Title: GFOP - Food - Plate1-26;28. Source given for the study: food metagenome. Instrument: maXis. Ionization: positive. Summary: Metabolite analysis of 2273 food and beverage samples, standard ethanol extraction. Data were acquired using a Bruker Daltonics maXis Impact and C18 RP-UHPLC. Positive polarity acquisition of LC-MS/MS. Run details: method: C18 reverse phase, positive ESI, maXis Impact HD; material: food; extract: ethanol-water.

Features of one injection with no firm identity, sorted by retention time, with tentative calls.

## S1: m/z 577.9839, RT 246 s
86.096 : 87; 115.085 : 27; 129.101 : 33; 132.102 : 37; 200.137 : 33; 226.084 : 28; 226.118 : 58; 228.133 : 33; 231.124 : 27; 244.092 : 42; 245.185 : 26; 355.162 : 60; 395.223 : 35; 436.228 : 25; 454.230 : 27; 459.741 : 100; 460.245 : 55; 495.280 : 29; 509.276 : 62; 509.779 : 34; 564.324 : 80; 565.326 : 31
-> Low-mass fragments fit 132.102 C6H14NO2+, 86.096 C5H12N+. Possible markers: 86.096 (leucine or isoleucine immonium). No confident formula. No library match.

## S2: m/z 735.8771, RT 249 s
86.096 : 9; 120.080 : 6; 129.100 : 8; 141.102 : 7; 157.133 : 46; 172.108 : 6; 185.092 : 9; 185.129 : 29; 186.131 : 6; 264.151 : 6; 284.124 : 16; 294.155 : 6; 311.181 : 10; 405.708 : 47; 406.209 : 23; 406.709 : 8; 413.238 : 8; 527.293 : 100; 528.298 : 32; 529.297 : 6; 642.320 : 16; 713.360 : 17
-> Low-mass fragments fit 157.133 C8H17N2O+, 141.102 C7H13N2O+, 120.080 C8H10N+, 86.096 C5H12N+. No confident formula. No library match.

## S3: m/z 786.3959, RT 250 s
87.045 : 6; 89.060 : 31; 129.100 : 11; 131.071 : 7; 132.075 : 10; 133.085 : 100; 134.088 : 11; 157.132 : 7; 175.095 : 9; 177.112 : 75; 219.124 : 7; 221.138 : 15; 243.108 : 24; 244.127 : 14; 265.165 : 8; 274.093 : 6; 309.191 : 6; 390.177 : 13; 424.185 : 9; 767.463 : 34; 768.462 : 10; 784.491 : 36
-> Low-mass fragments fit 89.060 C4H9O2+. Possible markers: 89.060 (polyethylene glycol unit). No confident formula. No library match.

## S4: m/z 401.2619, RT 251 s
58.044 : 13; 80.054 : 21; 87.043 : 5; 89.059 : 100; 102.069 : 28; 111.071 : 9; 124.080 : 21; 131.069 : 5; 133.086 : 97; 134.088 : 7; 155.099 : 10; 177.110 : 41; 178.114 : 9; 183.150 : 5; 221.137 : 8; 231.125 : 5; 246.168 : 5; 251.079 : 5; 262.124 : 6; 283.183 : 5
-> Low-mass fragments fit 133.086 C6H13O3+, 89.059 C4H9O2+, 87.043 C4H7O2+. Possible markers: 133.086 (polyethylene glycol unit), 89.059 (polyethylene glycol unit). No confident formula. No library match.

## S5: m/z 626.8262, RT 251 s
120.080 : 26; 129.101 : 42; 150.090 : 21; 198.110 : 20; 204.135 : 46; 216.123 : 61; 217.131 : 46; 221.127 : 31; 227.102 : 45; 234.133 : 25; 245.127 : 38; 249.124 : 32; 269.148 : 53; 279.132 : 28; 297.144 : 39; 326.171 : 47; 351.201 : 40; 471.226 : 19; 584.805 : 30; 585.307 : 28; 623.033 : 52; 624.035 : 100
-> Low-mass fragments fit 150.090 C9H12NO+, 120.080 C8H10N+. Possible markers: 120.080 (phenylalanine immonium). No confident formula. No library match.

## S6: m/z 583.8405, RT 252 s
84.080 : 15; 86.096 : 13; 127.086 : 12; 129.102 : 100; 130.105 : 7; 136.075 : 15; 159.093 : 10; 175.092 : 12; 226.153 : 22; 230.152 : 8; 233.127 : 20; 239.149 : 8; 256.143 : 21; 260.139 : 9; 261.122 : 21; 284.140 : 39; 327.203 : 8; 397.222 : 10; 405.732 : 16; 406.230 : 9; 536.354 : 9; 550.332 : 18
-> Low-mass fragments fit 127.086 C6H11N2O+, 86.096 C5H12N+, 84.080 C5H10N+. No confident formula. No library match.

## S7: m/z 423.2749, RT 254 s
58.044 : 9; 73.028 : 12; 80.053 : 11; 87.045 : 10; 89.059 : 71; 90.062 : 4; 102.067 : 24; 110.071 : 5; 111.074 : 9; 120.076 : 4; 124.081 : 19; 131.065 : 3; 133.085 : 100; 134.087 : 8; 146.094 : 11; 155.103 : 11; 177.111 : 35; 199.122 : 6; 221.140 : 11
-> Low-mass fragments fit 110.071 C5H8N3+, 89.059 C4H9O2+, 73.028 C3H5O2+. Possible markers: 89.059 (polyethylene glycol unit). No confident formula. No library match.

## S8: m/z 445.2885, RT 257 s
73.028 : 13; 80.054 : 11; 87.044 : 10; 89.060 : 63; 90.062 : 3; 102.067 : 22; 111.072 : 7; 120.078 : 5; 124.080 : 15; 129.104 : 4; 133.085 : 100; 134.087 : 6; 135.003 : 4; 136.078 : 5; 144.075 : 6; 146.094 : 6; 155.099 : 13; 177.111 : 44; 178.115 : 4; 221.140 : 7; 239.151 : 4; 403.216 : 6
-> Low-mass fragments fit 89.060 C4H9O2+, 87.044 C4H7O2+, 73.028 C3H5O2+. Possible markers: 89.060 (polyethylene glycol unit). No confident formula. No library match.

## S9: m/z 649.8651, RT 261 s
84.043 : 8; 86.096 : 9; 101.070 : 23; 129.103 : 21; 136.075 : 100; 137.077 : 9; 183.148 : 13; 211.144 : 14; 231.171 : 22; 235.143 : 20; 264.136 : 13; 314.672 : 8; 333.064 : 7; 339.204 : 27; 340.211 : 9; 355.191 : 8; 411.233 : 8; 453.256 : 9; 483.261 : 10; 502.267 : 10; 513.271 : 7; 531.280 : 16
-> Low-mass fragments fit 101.070 C4H9N2O+, 86.096 C5H12N+. No confident formula. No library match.

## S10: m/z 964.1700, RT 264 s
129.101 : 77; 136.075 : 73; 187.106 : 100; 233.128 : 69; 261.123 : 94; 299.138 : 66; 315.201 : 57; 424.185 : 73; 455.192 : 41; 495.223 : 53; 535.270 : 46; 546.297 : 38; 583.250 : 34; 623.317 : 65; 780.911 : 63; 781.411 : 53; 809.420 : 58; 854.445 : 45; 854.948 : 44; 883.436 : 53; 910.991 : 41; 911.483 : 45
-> Low-mass fragments fit 136.075 C8H10NO+. Possible markers: 136.075 (tyrosine immonium). No confident formula. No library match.

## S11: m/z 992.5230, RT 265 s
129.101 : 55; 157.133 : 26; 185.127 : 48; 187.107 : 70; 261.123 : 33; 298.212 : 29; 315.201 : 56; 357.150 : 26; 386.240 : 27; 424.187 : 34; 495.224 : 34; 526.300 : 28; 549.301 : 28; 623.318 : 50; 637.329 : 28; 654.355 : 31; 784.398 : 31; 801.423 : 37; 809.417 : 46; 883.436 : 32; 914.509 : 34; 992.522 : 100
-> Low-mass fragments fit 157.133 C8H17N2O+. No confident formula. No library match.

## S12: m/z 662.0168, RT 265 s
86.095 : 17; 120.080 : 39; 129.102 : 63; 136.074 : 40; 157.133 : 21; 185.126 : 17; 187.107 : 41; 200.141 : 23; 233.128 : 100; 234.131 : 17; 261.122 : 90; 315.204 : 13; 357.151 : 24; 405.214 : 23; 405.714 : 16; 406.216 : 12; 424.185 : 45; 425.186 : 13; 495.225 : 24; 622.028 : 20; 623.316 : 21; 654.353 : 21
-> Low-mass fragments fit 157.133 C8H17N2O+, 120.080 C8H10N+, 86.095 C5H12N+. Possible markers: 120.080 (phenylalanine immonium), 86.095 (leucine or isoleucine immonium). No confident formula. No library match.

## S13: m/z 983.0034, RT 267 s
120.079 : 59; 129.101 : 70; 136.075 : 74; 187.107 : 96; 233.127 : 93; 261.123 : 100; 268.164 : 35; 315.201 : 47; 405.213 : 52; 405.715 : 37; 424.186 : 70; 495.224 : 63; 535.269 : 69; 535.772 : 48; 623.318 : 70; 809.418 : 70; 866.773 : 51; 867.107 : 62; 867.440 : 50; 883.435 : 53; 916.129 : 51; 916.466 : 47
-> Low-mass fragments fit 136.075 C8H10NO+. Possible markers: 136.075 (tyrosine immonium). No confident formula. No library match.

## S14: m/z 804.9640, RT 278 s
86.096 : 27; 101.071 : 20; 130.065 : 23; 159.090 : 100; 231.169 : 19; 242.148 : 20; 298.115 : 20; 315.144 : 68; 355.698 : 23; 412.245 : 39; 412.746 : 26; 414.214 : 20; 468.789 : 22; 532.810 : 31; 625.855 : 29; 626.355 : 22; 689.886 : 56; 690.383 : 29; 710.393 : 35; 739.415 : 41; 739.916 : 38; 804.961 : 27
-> Low-mass fragments fit 130.065 C9H8N+, 101.071 C4H9N2O+, 86.096 C5H12N+. Possible markers: 130.065 (indole methylene), 86.096 (leucine or isoleucine immonium). No confident formula. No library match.

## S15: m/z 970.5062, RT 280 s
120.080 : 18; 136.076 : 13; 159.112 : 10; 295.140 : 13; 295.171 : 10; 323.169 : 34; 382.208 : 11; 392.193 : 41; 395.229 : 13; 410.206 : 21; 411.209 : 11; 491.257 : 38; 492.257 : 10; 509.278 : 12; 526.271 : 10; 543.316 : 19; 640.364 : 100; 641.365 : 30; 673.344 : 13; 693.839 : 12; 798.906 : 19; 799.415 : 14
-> Low-mass fragments fit 136.076 C8H10NO+, 120.080 C8H10N+. Possible markers: 120.080 (phenylalanine immonium). No confident formula. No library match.

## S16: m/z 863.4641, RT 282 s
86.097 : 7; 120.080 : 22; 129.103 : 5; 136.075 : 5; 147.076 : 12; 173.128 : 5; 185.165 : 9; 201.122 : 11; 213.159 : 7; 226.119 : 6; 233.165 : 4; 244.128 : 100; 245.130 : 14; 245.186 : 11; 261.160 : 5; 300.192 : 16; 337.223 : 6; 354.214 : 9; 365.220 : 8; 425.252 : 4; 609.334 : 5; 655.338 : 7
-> Low-mass fragments fit 147.076 C5H11N2O3+, 120.080 C8H10N+. Possible markers: 120.080 (phenylalanine immonium). No confident formula. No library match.

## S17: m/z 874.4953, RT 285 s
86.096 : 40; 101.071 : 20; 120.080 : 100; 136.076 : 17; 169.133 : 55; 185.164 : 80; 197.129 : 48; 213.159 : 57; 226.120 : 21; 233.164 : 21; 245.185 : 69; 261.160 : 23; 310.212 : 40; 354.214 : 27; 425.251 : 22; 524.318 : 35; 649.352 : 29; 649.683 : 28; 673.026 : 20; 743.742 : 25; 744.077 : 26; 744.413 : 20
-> Low-mass fragments fit 169.133 C9H17N2O+, 136.076 C8H10NO+, 120.080 C8H10N+, 86.096 C5H12N+. Possible markers: 136.076 (tyrosine immonium), 120.080 (phenylalanine immonium), 86.096 (leucine or isoleucine immonium). No confident formula. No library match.

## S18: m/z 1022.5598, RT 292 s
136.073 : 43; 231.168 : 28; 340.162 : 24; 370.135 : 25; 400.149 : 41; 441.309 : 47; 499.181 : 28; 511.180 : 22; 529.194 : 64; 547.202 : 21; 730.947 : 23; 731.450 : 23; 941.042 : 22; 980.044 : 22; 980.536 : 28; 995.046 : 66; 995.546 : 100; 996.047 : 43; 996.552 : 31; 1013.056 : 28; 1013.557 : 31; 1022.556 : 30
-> Mass differences fit HCN to 995.546. No confident formula. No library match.

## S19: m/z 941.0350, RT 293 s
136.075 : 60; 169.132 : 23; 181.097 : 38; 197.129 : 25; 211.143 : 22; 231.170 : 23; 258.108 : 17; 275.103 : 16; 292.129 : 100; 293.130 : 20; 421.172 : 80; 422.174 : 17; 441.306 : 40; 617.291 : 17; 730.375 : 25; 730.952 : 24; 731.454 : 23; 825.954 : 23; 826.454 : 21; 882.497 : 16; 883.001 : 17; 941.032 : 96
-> Low-mass fragments fit 136.075 C8H10NO+. Possible markers: 136.075 (tyrosine immonium). No confident formula. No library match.

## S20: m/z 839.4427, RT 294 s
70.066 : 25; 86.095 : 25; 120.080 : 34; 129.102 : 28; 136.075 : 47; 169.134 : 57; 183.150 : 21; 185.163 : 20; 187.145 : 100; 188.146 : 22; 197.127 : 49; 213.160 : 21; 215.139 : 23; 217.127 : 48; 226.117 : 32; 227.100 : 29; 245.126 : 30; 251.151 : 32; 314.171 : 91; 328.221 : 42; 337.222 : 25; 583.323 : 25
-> Low-mass fragments fit 136.075 C8H10NO+. Possible markers: 136.075 (tyrosine immonium). No confident formula. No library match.

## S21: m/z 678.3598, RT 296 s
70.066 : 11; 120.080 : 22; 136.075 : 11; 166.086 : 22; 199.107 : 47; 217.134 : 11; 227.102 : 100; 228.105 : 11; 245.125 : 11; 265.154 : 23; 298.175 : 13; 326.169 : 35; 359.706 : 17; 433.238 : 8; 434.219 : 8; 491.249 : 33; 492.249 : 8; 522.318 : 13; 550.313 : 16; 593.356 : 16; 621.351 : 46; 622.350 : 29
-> Low-mass fragments fit 166.086 C9H12NO2+, 136.075 C8H10NO+, 120.080 C8H10N+. Possible markers: 120.080 (phenylalanine immonium). No confident formula. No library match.

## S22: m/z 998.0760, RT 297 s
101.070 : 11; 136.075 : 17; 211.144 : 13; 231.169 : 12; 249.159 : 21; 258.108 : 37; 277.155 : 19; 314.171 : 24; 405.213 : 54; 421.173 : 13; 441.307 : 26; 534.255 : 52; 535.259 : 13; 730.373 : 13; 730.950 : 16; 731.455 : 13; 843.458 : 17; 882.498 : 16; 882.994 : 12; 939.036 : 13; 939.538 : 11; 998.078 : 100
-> Low-mass fragments fit 136.075 C8H10NO+, 101.070 C4H9N2O+. Possible markers: 136.075 (tyrosine immonium). No confident formula. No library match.
